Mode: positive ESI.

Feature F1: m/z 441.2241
> 30 %: 441.224 [C24H34NaO6+ precursor]
5–30 %: 165.091 [C10H13O2+]
≤ 5 %: 69.070 [C5H9+] 81.070 [C6H9+] 95.085 [C7H11+] 107.085 [C8H11+] 109.101 [C8H13+] 115.036 [C3H8NaO3+] 121.101 [C9H13+] 135.117 [C10H15+] 149.095 [C10H13O+] 159.117 [C12H15+] 175.148 [C13H19+] 177.163 [C13H21+]
What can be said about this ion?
Ion formula probably C24H34NaO6+. RT 6.7 min.

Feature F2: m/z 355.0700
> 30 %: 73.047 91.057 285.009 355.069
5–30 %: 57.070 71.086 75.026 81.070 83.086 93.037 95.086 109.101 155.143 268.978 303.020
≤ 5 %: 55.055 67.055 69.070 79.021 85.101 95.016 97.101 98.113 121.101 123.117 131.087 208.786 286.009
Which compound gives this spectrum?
Reads as siloxane background ion. RT 6.8 min.

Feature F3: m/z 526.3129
> 30 %: 88.039 [C3H6NO2+] 106.050 [C3H8NO3+] 155.010 [C3H8O5P+] 341.305 [C21H41O3+]
5–30 %: 57.070 [C4H9+] 60.045 [C2H6NO+] 71.086 [C5H11+] 81.070 [C6H9+] 85.101 [C6H13+] 95.086 [C7H11+] 98.984 [H4O4P+] 342.310 354.301 [C21H40NO3+] 421.274
≤ 5 %: 52.939 55.055 57.034 67.055 69.070 83.086 97.101 [C7H13+] 109.102 [C8H13+] 111.117 123.117 173.021 196.040 259.201 260.758
Identity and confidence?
Tentatively the lipid LPS 18:0 (C24H48NO9P, [M+H]+). RT 6.8 min.

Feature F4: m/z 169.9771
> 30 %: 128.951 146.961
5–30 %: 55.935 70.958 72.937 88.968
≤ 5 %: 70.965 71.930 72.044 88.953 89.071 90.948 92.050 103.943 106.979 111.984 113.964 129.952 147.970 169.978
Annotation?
Reads as inorganic or metal-containing ion. RT 6.7 min.

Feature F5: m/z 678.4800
> 30 %: 71.086 [C5H11+] 89.060 [C4H9O2+] 133.086 [C6H13O3+] 291.232 [C19H31O2+]
5–30 %: 53.959 57.071 [C4H9+] 85.101 [C6H13+] 87.044 [C4H7O2+] 121.065 [C8H9O+] 177.113 [C8H17O4+] 212.803 247.203
Best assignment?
[M+NH4]+ of C35H64O11; a weak lead is CC(C)CCCCCCc1ccc(OCCOCCOCCOCCOCCOCCOCCOCCOCCOCCO)cc1 or something close to it. Likely class: Phenol ethers. RT 6.8 min.
Ranked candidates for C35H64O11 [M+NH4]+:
  CCCCCCCCCc1ccc(OCCOCCOCCOCCOCCOCCOCCOCCOCCOCCO)cc1 (0.29)
  CCCCCCC(C)(C)c1ccc(OCCOCCOCCOCCOCCOCCOCCOCCOCCOCCO)cc1 (0.14)
  CC(C)C(C)CC(C)(C)c1ccc(OCCOCCOCCOCCOCCOCCOCCOCCOCCOCCO)cc1 (0.06)
  CC(C)CCCCCCc1ccc(OCCOCCOCCOCCOCCOCCOCCOCCOCCOCCO)cc1 (0.03)
  not listed (0.48)

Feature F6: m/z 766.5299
> 30 %: 71.086 [C5H11+] 89.060 [C4H9O2+] 133.086 [C6H13O3+]
5–30 %: 57.070 [C4H9+] 85.101 [C6H13+] 87.044 [C4H7O2+] 105.892 131.989 247.207 291.231 [C19H31O2+] 323.895 371.183
≤ 5 %: 136.157 139.894
What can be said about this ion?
[M+NH4]+ of C39H72O13; a weak lead is CCCCCCCCCc1ccc(OCCOCCOCCOCCOCCOCCOCCOCCOCCOCCOCCOCCO)cc1 or something close to it. Likely class: Phenol ethers. RT 6.8 min.
Ranked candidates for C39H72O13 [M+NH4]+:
  CCCCCCCCCc1ccc(OCCOCCOCCOCCOCCOCCOCCOCCOCCOCCOCCOCCO)cc1 (0.34)
  CCCCCCC(C)(C)c1ccc(OCCOCCOCCOCCOCCOCCOCCOCCOCCOCCOCCOCCO)cc1 (0.10)
  CCC(C)CCC(CC)c1ccc(OCCOCCOCCOCCOCCOCCOCCOCCOCCOCCOCCOCCO)cc1 (0.06)
  CCCCC(CCCC)c1ccc(OCCOCCOCCOCCOCCOCCOCCOCCOCCOCCOCCOCCO)cc1 (0.03)
  not listed (0.47)

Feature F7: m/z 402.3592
> 30 %: 283.262 [C18H35O2+]
5–30 %: 284.266 402.357 [C23H48NO4+ precursor]
≤ 5 %: 69.070 [C5H9+] 81.070 121.101 283.231
Identity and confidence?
[M]+ of C23H48NO4; a weak lead is 2-hexadecanoyloxyethyl-bis(2-hydroxyethyl)-methylazanium, CCCCCCCCCCCCCCCC(=O)OCC[N+](C)(CCO)CCO or something close to it. RT 6.7 min.
Ranked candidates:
  2-hexadecanoyloxyethyl-bis(2-hydroxyethyl)-methylazanium, CCCCCCCCCCCCCCCC(=O)OCC[N+](C)(CCO)CCO as [M]+ (0.70)
  2-[2-[2-(methylamino)ethoxy]ethoxy]ethyl hexadecanoate, CCCCCCCCCCCCCCCC(=O)OCCOCCOCCNC as [M+H]+ (0.03)
  not listed (0.27)

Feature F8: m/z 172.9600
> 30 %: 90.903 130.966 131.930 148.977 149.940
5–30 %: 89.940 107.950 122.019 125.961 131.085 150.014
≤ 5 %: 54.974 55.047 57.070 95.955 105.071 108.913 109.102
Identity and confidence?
Reads as inorganic or metal-containing ion. RT 6.7 min.

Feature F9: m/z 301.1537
> 30 %: 301.154 [C17H21N2O3+ precursor]
5–30 %: 273.160 [C16H21N2O2+ loss of CO] 283.242
≤ 5 %: 85.065 [C5H9O+] 107.086 [C8H11+] 120.081 [C8H10N+] 121.101 [C9H13+] 131.067 135.117 [C10H15+] 145.101 [C11H13+] 147.117 [C11H15+] 149.133 [C11H17+] 161.133 [C12H17+] 249.152 259.144 [C15H19N2O2+ loss of C2H2O]
Best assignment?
Ion formula probably C17H21N2O3+. This scan alone may not settle the call. RT 6.6 min.

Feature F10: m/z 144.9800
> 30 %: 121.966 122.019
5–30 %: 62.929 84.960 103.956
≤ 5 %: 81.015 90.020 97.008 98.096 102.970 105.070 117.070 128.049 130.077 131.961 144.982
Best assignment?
Reads as inorganic or metal-containing ion. RT 6.6 min.

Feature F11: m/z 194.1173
> 30 %: 135.044 [C8H7O2+ loss of C3H9N] 194.117 [C11H16NO2+ precursor]
5–30 %: 58.066 [C3H8N+] 71.952 111.968 112.978 129.979 130.989 148.977
≤ 5 %: 70.942 81.070 95.049 107.049 107.085 112.967 130.966 130.977 136.047 148.065 157.888 168.070
What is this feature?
C11H16NO2+; most likely C11H16NO2 as [M]+. No structure assigned. RT 6.6 min.
Ranked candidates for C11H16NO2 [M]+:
  (4-carboxyphenyl)methyl-trimethylazanium, C[N+](C)(C)Cc1ccc(C(=O)O)cc1 (0.48)
  (3-carboxyphenyl)methyl-trimethylazanium, C[N+](C)(C)Cc1cccc(C(=O)O)c1 (0.03)
  not listed (0.49)

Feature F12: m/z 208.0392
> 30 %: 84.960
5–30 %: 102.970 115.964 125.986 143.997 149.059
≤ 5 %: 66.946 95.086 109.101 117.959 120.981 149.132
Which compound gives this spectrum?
Reads as calcium adduct ion (CaC7H10N3O2+). RT 6.7 min.

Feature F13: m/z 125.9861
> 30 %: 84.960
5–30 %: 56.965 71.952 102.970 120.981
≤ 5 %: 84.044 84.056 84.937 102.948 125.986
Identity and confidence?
Reads as calcium adduct ion (CaC3H4NO2+). RT 6.7 min.

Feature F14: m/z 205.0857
> 30 %: 113.964 149.023 [C8H5O3+ from *C(=O)c1ccccc1C(=O)O]
5–30 %: 57.070 [C4H9+ from *CCCC] 131.974
≤ 5 %: 56.965 72.937 109.102 121.029 [C7H5O2+ from *c1ccccc1C(=O)O] 149.132 150.027 154.990
Identity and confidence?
[M+H-H2O]+ of C12H14O4, probably Monobutyl phthalate, CCCCOC(=O)c1ccccc1C(=O)O. Likely class: Benzene and substituted derivatives. RT 6.8 min.
Ranked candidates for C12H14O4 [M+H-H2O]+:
  Monobutyl phthalate, CCCCOC(=O)c1ccccc1C(=O)O (0.74)
  not listed (0.26)

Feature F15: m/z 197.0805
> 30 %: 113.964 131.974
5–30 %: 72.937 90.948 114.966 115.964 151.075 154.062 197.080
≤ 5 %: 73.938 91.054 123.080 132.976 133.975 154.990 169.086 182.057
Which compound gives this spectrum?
C10H13O4+; most likely C10H12O4 as [M+H]+. No structure assigned. Much of the strong signal is not assigned to this ion. RT 6.7 min.

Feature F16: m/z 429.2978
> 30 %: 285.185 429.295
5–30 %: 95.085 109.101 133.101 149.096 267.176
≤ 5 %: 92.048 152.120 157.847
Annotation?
By mass alone: 149.096 C10H13O+, 133.101 C10H13+, 109.101 C8H13+, 95.085 C7H11+. Ranked ion formulas (unconfirmed): C27H41O4+ (76% of fragment height). RT 6.7 min.

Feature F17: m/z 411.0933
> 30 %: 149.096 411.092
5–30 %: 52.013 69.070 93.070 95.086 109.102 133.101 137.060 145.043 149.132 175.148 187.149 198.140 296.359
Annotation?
By mass alone: 149.132 C11H17+, 149.096 C10H13O+, 133.101 C10H13+, 109.102 C8H13+, 95.086 C7H11+, 93.070 C7H9+, 69.070 C5H9+. Ranked ion formulas (unconfirmed): C18H19O11+ (78% of fragment height). RT 6.8 min.

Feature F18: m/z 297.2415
> 30 %: 71.086 [C5H11+] 81.070 [C6H9+] 95.086 [C7H11+] 99.081 [C6H11O+] 147.117 [C11H15+] 232.928 279.232 [C18H31O2+ loss of H2O] 283.029
5–30 %: 57.070 [C4H9+] 67.055 [C5H7+] 69.070 [C5H9+] 83.086 [C6H11+] 84.960 91.058 109.101 [C8H13+] 114.062 135.116 [C10H15+] 158.927 163.112 [C11H15O+] 165.127 [C11H17O+] 187.088 187.921 222.941 236.142 250.939 255.210 266.999 281.051
Best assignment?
Ion formula C18H33O3+; adduct and structure open. RT 6.8 min.

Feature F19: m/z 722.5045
> 30 %: 71.086 [C5H11+] 89.060 [C4H9O2+] 133.086 [C6H13O3+]
5–30 %: 57.070 [C4H9+] 85.101 [C6H13+] 87.044 [C4H7O2+] 121.065 [C8H9O+] 131.070 [C6H11O3+] 147.080 [C10H11O+] 177.112 [C8H17O4+] 247.204 291.231 [C19H31O2+]
≤ 5 %: 56.953 90.063 114.126 165.091 [C10H13O2+] 441.259
What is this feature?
[M+NH4]+ of C37H68O12; a weak lead is CCCCCCCCCc1ccc(OCCOCCOCCOCCOCCOCCOCCOCCOCCOCCOCCO)cc1 or something close to it. Likely class: Phenol ethers. RT 6.8 min.
Ranked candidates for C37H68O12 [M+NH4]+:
  CCCCCCCCCc1ccc(OCCOCCOCCOCCOCCOCCOCCOCCOCCOCCOCCO)cc1 (0.37)
  CCCCCCC(C)(C)c1ccc(OCCOCCOCCOCCOCCOCCOCCOCCOCCOCCOCCO)cc1 (0.11)
  CCC(C)CCC(CC)c1ccc(OCCOCCOCCOCCOCCOCCOCCOCCOCCOCCOCCO)cc1 (0.06)
  not listed (0.46)

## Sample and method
Sample origin: Mus musculus
Instrument: Q Exactive
Study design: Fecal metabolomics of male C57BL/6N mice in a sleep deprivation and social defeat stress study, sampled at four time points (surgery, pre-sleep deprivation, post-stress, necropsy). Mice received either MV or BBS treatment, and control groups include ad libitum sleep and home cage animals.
Sleep: sleep deprivation
Treatment: MV
Material: stool
Strain: C57BL/6N
Latitude and longitude as deposited: 42.06 N, 87.67 W
Time: post stress
Extract: methanol-water (1:1)
Method: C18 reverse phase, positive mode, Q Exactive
Project: ONR Primary - Stool
